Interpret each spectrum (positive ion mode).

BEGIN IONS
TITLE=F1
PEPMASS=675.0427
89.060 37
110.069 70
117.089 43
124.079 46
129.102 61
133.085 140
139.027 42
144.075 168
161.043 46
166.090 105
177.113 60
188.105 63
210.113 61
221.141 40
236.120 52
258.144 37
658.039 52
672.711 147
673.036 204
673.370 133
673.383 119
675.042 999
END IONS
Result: Small ions: 144.075 C5H10N3O2+, 89.060 C4H9O2+. Possible markers: 89.060 (polyethylene glycol unit). No formula scored well. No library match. It comes off at 5.6 min.

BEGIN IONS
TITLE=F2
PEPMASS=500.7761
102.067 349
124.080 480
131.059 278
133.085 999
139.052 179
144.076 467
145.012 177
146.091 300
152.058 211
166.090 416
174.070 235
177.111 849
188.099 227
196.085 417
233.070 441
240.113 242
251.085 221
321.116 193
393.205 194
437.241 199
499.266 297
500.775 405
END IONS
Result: Small ions: 146.091 C5H12N3O2+, 144.076 C5H10N3O2+. No formula scored well. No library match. It comes off at 5.6 min.

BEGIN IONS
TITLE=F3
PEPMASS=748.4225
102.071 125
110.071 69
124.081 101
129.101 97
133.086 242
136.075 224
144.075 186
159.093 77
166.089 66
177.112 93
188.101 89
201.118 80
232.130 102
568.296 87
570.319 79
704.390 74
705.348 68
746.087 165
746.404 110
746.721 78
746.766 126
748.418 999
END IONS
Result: Small ions: 144.075 C5H10N3O2+. No formula scored well. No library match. It comes off at 5.8 min.

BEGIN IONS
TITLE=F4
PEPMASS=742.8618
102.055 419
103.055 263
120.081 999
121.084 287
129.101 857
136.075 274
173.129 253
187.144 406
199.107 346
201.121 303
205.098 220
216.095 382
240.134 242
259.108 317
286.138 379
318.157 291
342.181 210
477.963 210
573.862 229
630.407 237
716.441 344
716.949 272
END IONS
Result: Small ions: 120.081 C8H10N+, 103.055 C8H7+, 102.055 C4H8NO2+. Possible markers: 120.081 (phenylalanine immonium). No formula scored well. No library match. It comes off at 6.9 min.

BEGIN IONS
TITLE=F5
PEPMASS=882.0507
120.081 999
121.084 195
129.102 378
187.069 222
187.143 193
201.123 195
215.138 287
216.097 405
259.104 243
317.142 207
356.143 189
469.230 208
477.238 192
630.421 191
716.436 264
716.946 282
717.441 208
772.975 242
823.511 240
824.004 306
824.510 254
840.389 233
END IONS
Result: Small ions: 120.081 C8H10N+. Possible markers: 120.081 (phenylalanine immonium). No formula scored well. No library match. It comes off at 7.0 min.

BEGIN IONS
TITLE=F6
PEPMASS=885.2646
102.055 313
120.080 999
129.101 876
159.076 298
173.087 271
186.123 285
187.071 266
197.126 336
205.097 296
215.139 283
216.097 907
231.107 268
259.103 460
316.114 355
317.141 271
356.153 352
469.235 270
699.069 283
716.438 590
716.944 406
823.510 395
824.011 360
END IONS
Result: Small ions: 102.055 C4H8NO2+. No formula scored well. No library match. It comes off at 7.0 min.

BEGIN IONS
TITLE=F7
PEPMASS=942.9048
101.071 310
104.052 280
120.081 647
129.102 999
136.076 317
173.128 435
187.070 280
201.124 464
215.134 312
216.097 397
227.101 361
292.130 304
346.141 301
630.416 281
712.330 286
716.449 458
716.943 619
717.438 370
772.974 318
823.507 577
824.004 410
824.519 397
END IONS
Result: Small ions: 136.076 C8H10NO+, 120.081 C8H10N+, 101.071 C4H9N2O+. Possible markers: 136.076 (tyrosine immonium), 120.081 (phenylalanine immonium). No formula scored well. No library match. It comes off at 7.1 min.

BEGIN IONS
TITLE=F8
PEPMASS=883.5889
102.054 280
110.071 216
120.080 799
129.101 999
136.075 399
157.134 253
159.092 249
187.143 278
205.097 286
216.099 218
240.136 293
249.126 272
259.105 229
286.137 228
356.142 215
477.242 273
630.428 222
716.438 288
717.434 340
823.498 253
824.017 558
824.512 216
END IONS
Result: Precursor loses C3H9N to 824.512. Small ions: 157.134 C8H17N2O+, 102.054 C4H8NO2+. No formula scored well. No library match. It comes off at 7.3 min.

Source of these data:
Species: Homo sapiens
Mass spectrometer: maXis
Preparation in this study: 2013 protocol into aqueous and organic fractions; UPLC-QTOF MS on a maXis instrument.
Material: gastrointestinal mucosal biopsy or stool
Method: aqueous extract, maXis
Data set: Human dataset
